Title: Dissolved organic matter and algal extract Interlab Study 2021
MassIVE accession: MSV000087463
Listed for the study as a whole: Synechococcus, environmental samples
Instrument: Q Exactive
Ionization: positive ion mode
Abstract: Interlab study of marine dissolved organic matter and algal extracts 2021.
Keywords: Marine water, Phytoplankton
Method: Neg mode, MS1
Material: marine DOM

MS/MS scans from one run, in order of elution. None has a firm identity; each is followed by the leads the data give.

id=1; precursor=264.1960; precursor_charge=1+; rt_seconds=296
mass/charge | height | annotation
58.0661 | 17 | C3H8N+
59.0501 | 5 | C3H7O+
69.0707 | 5 | C5H9+
91.0548 | 50 | C7H7+
105.0705 | 4 | C8H9+
119.0859 | 5 | C9H11+
131.0856 | 4 | C10H11+
145.1011 | 3 | C11H13+
159.0801 | 4 | 
172.1332 | 22 | C9H18NO2+ (C7H8 lost)
177.0909 | 4 | C11H13O2+ (C5H13N lost)
191.1058 | 4 | 
204.1001 | 4 | 
205.0832 | 4 | 
219.1002 | 6 | 
233.1289 | 4 | 
246.1118 | 5 | 
264.1959 | 100 | C16H26NO2+ (precursor)
Call: C16H26NO2+; most likely C16H26NO2 as [M]+. No structure assigned. Likely class: Benzene and substituted derivatives.

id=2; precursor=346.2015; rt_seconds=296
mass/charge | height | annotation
86.0972 | 9 | C5H12N+
99.0448 | 7 | C5H7O2+
105.0706 | 5 | C8H9+
146.1176 | 7 | C7H16NO2+
171.1172 | 6 | C13H15+
173.0964 | 4 | C12H13O+
173.1286 | 10 | 
185.0963 | 4 | C13H13O+
213.0901 | 4 | 
227.1062 | 4 | 
241.1218 | 5 | 
245.1777 | 6 | C16H23NO+•
255.1380 | 4 | C17H19O2+ (C3H9NO2 lost)
301.1465 | 4 | 
315.1331 | 6 | 
328.1232 | 5 | 
329.1433 | 5 | 
346.2010 | 100 | C20H28NO4+ (precursor)
Call: Tentative composition C20H28NO4+.

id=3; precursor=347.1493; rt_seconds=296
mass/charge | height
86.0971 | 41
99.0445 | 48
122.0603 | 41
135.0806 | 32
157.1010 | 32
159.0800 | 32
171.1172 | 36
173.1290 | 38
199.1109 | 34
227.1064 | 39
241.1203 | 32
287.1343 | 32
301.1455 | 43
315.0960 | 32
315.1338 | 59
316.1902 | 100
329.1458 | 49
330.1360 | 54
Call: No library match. No confident formula. Neutral losses: CH2O2 to 301.1455, C6H8O6 to 171.1172. Small ions: 173.1290 C8H17N2O2+, 171.1172 C13H15+, 135.0806 C9H11O+, 122.0603 C7H8NO+, 99.0445 C5H7O2+, 86.0971 C5H12N+. Possible markers: 86.0971 (leucine or isoleucine immonium).
